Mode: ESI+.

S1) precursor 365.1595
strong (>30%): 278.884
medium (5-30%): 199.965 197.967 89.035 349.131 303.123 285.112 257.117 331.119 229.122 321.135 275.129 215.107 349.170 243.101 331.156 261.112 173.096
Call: Ion C19H25O7+, likely [M+H]+ of C19H24O7; structure open. Some main peaks are unassigned, so the spectrum may be mixed. Retention time: 4.4 min.

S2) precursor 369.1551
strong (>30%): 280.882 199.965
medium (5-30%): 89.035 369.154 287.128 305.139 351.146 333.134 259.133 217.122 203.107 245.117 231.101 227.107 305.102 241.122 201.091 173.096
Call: Ion C18H25O8+, likely [M+H]+ of C18H24O8; structure open. Retention time: 4.4 min.

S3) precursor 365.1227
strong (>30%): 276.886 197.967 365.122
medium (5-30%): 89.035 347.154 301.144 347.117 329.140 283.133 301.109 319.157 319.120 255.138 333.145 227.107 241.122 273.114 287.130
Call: Best ion formula, uncertain: C18H21O8+. A better scan would help confirm this. Some main peaks are unassigned, so the spectrum may be mixed. Retention time: 4.4 min.

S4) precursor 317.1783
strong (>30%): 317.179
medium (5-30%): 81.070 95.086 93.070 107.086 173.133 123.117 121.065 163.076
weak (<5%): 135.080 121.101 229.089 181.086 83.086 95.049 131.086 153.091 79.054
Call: Tentative formulas, best first: C16H29O4S+ (score 0.53, explains 100%). If right, neutral C16H28O4S, [M+H]+. Under C16H29O4S+: assigned ions: 229.089 C11H17O3S+, 181.086 C10H13O3+, 173.133 C13H17+, 163.076 C10H11O2+, 153.091 C9H13O2+, 135.080 C9H11O+, 131.086 C10H11+, 123.117 C9H15+, 121.101 C9H13+, 121.065 C8H9O+, 107.086 C8H11+, 95.086 C7H11+, 95.049 C6H7O+, 93.070 C7H9+, 83.086 C6H11+, 81.070 C6H9+, 79.054 C6H7+. Retention time: 4.5 min.

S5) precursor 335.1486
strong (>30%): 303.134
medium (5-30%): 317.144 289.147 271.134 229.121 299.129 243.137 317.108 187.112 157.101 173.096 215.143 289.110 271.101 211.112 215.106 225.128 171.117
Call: Mass differences fit CH2O2 + H2O to 271.134, C6H10O5 to 173.096. Small ions: 171.117 C13H15+, 157.101 C12H13+. Retention time: 4.5 min.

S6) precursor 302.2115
strong (>30%): 302.211 [precursor]
medium (5-30%): 96.081 [C6H10N+] 270.076
weak (<5%): 138.091 [C8H12NO+] 234.134 101.060 [C5H9O2+] 242.081 219.102 214.086 267.122 249.112 138.128 224.071 252.065 285.131 221.117 84.081 284.202
Call: Best ion formula, uncertain: C19H28NO2+. Retention time: 4.5 min.

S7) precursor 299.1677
strong (>30%): 299.168 [precursor]
medium (5-30%): 173.133 [C13H17+] 81.070 [C6H9+] 143.016 [C6H7O2S+] 95.086 [C7H11+] 93.070 [C7H9+] 123.117 [C9H15+] 107.086 [C8H11+] 131.016 [C5H7O2S+] 163.075 [C10H11O2+] 121.101 [C9H13+] 131.086 [C10H11+] 145.101 [C11H13+] 235.097 119.086 [C9H11+] 121.065 [C8H9O+] 105.070 [C8H9+] 135.080 [C9H11O+]
Call: Best ion formula, uncertain: C16H27O3S+. A better scan would help confirm this. Retention time: 4.6 min.

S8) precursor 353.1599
strong (>30%): 353.161 [precursor] 289.144 [C17H21O4+ (loss of CH2O2 + H2O)] 335.152 335.113 317.139 [C18H21O5+ (loss of 2 H2O)] 289.108 [C16H17O5+ (loss of C2H8O2)] 215.107 [C14H15O2+] 271.133 [C17H19O3+ (loss of CH6O4)] 307.118 [C16H19O6+ (loss of C2H6O)] 243.138 [C16H19O2+] 243.102 [C15H15O3+] 261.112 [C15H17O4+ (loss of C3H8O3)] 229.122 [C15H17O2+] 201.091 [C13H13O2+] 173.096 [C12H13O+] 187.112 [C13H15O+] 271.097 [C16H15O4+ (loss of C2H10O3)] 336.145
Call: Best ion formula, uncertain: C18H25O7+. Retention time: 4.6 min.

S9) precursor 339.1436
strong (>30%): 339.143 [precursor] 321.135 275.128 [C16H19O4+ (loss of CH2O2 + H2O)] 229.122 [C15H17O2+] 257.118 [C16H17O3+ (loss of CH6O4)] 293.140 215.107 [C14H15O2+] 303.124 [C17H19O5+ (loss of 2 H2O)]
medium (5-30%): 233.117 [C14H17O3+] 173.096 [C12H13O+] 201.091 [C13H13O2+] 145.101 [C11H13+] 187.112 [C13H15O+] 157.101 [C12H13+] 247.132 161.096 [C11H13O+] 159.117 [C12H15+] 189.091 [C12H13O2+]
Call: Ion C17H23O7+, likely [M+H]+ of C17H22O7; structure open. Retention time: 4.6 min.

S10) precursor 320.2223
strong (>30%): 320.222 [precursor]
medium (5-30%): 278.212 [C17H28NO2+ (loss of C2H2O)] 260.201 [C17H26NO+ (loss of C2H4O2)] 239.128 207.102 [C12H15O3+] 110.097 [C7H12N+] 302.210 179.107 [C11H15O2+]
weak (<5%): 175.075 [C11H11O2+] 242.191 [C17H24N+ (loss of C2H6O3)] 93.070 [C7H9+] 147.081 [C10H11O+] 105.070 [C8H9+] 107.086 [C8H11+] 302.141 119.086 [C9H11+] 95.086 [C7H11+] 225.111
Call: Ion C19H30NO3+, likely [M+H]+ of C19H29NO3; structure open. Retention time: 4.7 min.

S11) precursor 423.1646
strong (>30%): 423.165 [precursor] 405.158 387.143
medium (5-30%): 359.153 341.139 [C20H21O5+ (loss of CH6O4)] 313.144 [C19H21O4+] 299.128 [C18H19O4+] 345.135 285.113 [C17H17O4+] 327.124 [C19H19O5+ (loss of C2H8O4)] 377.165 295.133 [C19H19O3+] 271.133 [C17H19O3+] 281.117 [C18H17O3+] 215.107 [C14H15O2+] 317.139 [C18H21O5+] 253.123 [C17H17O2+] 227.107 [C15H15O2+]
Call: Ion C21H27O9+, likely [M+H]+ of C21H26O9; structure open. Retention time: 4.7 min.

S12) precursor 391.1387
strong (>30%): 149.024 [C8H5O3+] 391.139 [precursor]
medium (5-30%): 373.130 373.170 345.133 [C19H21O6+ (loss of CH2O2)] 167.034 [C8H7O4+] 327.124 [C19H19O5+ (loss of CH2O2 + H2O)] 355.157 299.130 327.161 211.112 [C15H15O+] 345.172 253.123 [C17H17O2+] 241.121 281.118 [C18H17O3+] 271.134 [C17H19O3+] 183.117 [C14H15+]
weak (<5%): 309.150
Call: Best ion formula, uncertain: C20H23O8+. Another ion of the same compound would help confirm this. Retention time: 4.7 min.

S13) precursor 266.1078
strong (>30%): 182.050 [C6H8N5S+ (loss of C5H8O)] 266.107 [precursor]
medium (5-30%): 248.096 [C11H14N5S+ (loss of H2O)] 231.070 [C11H11N4S+ (loss of H2O + NH3)]
weak (<5%): 134.046 194.050 248.129 165.023 205.054 234.077 220.132 234.112 220.096 206.081
Call: Likely CSc1nc(NCC=C(C)CO)c2[nH]cnc2n1 (C11H15N5OS, [M+H]+). Retention time: 4.7 min.
Chance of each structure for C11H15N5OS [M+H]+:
- 0.80 CSc1nc(NCC=C(C)CO)c2[nH]cnc2n1
- 0.20 something else

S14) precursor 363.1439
strong (>30%): 363.145 [precursor] 345.136
medium (5-30%): 299.129 [C18H19O4+ (loss of CH2O2 + H2O)] 317.140 257.117 [C16H17O3+] 345.174 271.134 [C17H19O3+ (loss of C2H4O4)] 327.124 253.122 [C17H17O2+] 229.122 [C15H17O2+] 299.165 303.126 183.117 [C14H15+] 215.106 225.128 [C16H17O+] 211.112 [C15H15O+] 157.101 [C12H13+] 331.128
Call: Ion C19H23O7+, likely [M+H]+ of C19H22O7; structure open. Retention time: 4.7 min.

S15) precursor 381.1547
strong (>30%): 381.155 [precursor] 363.146 317.139 [C18H21O5+ (loss of CH2O2 + H2O)] 299.128 [C18H19O4+ (loss of CH6O4)] 345.134 [C19H21O6+ (loss of 2 H2O)] 335.150 [C18H23O6+ (loss of CH2O2)] 271.133 [C17H19O3+] 257.117 [C16H17O3+] 229.122 [C15H17O2+] 303.125
medium (5-30%): 215.107 [C14H15O2+] 211.113 [C15H15O+] 243.138 [C16H19O2+] 243.102 [C15H15O3+] 187.112 [C13H15O+] 289.145 [C17H21O4+ (loss of C2H4O4)] 201.091 [C13H13O2+] 345.171
Call: Ion C19H25O8+, likely [M+H]+ of C19H24O8; structure open. Retention time: 4.7 min.

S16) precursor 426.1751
strong (>30%): 391.136 409.148 345.134 [C19H21O6+ (loss of CH7NO3)] 363.145 [C19H23O7+ (loss of CH5NO2)] 373.126 327.123 [C19H19O5+ (loss of CH9NO4)] 299.128 [C18H19O4+] 285.112 [C17H17O4+] 408.167 345.171 373.172 331.117 [C18H19O6+ (loss of C2H9NO3)] 391.177
medium (5-30%): 327.160 303.123 [C17H19O5+] 317.139 [C18H21O5+] 283.133 [C18H19O3+] 111.044 [C6H7O2+]
Call: Ion C20H28NO9+, likely [M+NH4]+ of C20H24O9; structure open. Retention time: 4.8 min.

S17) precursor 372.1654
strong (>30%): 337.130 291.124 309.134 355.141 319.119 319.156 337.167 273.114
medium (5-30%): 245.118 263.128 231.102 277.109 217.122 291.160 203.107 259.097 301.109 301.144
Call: Ion C17H26NO8+, likely [M+NH4]+ of C17H22O8; structure open. Retention time: 4.8 min.

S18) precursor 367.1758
strong (>30%): 349.130 303.123 [C17H19O5+ (loss of C2H8O2)] 367.177 [precursor] 331.120 321.134 [C17H21O6+ (loss of C2H6O)] 215.107 [C14H15O2+] 229.122 [C15H17O2+] 285.113 [C17H17O4+ (loss of C2H10O3)] 257.117 [C16H17O3+] 243.102 261.112 [C15H17O4+] 331.155 [C19H23O5+ (loss of 2 H2O)] 349.167 303.160 [C18H23O4+ (loss of CH2O2 + H2O)] 171.117 [C13H15+] 275.129 [C16H19O4+ (loss of C3H8O3)] 285.149 [C18H21O3+ (loss of CH6O4)] 289.108 [C16H17O5+ (loss of C3H10O2)]
Call: Ion C19H27O7+, likely [M+H]+ of C19H26O7; structure open. Retention time: 4.8 min.

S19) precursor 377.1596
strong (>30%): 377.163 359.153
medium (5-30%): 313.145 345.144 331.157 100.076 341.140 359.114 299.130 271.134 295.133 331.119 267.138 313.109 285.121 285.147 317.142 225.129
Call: Mass differences fit 2 H2O to 341.140, C2H6O to 331.119, CH2O2 + H2O to 313.145. Small ions: 100.076 C5H10NO+. Retention time: 4.8 min.

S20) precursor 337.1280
strong (>30%): 337.128 [precursor] 319.157 319.120
medium (5-30%): 273.113 [C16H17O4+ (loss of CH2O2 + H2O)] 301.144 291.124 [C16H19O5+ (loss of CH2O2)] 273.149 231.101 [C14H15O3+] 245.116 171.117 [C13H15+] 255.138 203.107 [C13H15O2+] 227.107 [C15H15O2+] 157.101 [C12H13+] 173.096 [C12H13O+] 199.112 [C14H15O+] 159.117 [C12H15+] 213.091 [C14H13O2+]
Call: Ion formula C17H21O7+; adduct and structure open. Possibly formed in the source. Retention time: 4.8 min.

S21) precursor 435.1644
strong (>30%): 435.165 [precursor] 417.154 [C22H25O8+ (loss of H2O)]
medium (5-30%): 399.144 [C22H23O7+ (loss of 2 H2O)] 371.149 [C21H23O6+ (loss of CH2O2 + H2O)] 325.144 [C20H21O4+] 389.162 311.128 [C19H19O4+] 109.065 [C7H9O+] 403.146 283.133 [C18H19O3+] 297.113 [C18H17O4+] 353.139 [C21H21O5+ (loss of CH6O4)] 265.122 [C18H17O2+] 119.086 [C9H11+] 297.149 [C19H21O3+] 93.070 [C7H9+] 227.108 225.128 [C16H17O+]
Call: Best ion formula, uncertain: C22H27O9+. Retention time: 4.8 min.

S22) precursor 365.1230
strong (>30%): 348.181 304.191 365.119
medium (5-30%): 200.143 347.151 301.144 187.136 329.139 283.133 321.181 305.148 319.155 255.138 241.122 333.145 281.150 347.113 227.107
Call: Best ion formula, uncertain: C18H21O8+. A better scan would help confirm this. Retention time: 4.8 min.

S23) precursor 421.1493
strong (>30%): 421.149 [precursor]
medium (5-30%): 403.134 357.132 403.189 357.173 385.122 241.123 [C16H17O2+] 339.160 375.142 283.133 [C18H19O3+] 385.173 135.081 [C9H11O+] 311.129 [C19H19O4+] 199.112 [C14H15O+] 367.156 225.128 [C16H17O+] 339.122 [C20H19O5+ (loss of CH6O4)] 227.105
Call: Best ion formula, uncertain: C21H25O9+. A better scan would help confirm this. Retention time: 4.9 min.

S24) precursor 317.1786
strong (>30%): 317.178 [precursor]
medium (5-30%): 81.070 [C6H9+] 95.086 [C7H11+] 93.070 [C7H9+] 107.086 [C8H11+] 173.133 [C13H17+] 123.117 [C9H15+] 121.065 [C8H9O+] 229.089 [C11H17O3S+ (loss of C5H12O)] 135.081 [C9H11O+] 163.076 [C10H11O2+]
weak (<5%): 181.086 [C10H13O3+] 121.101 [C9H13+] 83.086 [C6H11+] 131.086 [C10H11+] 153.091 [C9H13O2+] 95.049 [C6H7O+] 105.070 [C8H9+]
Call: Best ion formula, uncertain: C16H29O4S+. Another ion of the same compound would help confirm this. Retention time: 4.9 min.

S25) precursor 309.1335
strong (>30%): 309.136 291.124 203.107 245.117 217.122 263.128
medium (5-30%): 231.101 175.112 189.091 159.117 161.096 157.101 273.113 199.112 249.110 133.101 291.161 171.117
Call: Mass differences fit 2 H2O to 273.113, CH2O2 to 263.128, CH2O2 + H2O to 245.117, C6H8O6 to 133.101. Small ions: 171.117 C13H15+, 159.117 C12H15+, 157.101 C12H13+, 133.101 C10H13+. Retention time: 4.9 min.

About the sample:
Source given for the study: environmental samples
Instrument: Q Exactive
Preparation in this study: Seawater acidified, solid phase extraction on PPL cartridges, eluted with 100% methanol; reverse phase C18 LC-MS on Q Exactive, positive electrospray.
Extract: solid phase extraction (PPL), methanol
Material: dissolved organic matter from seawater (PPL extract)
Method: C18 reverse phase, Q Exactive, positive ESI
Study: Lab ETNP 2017 and 2018
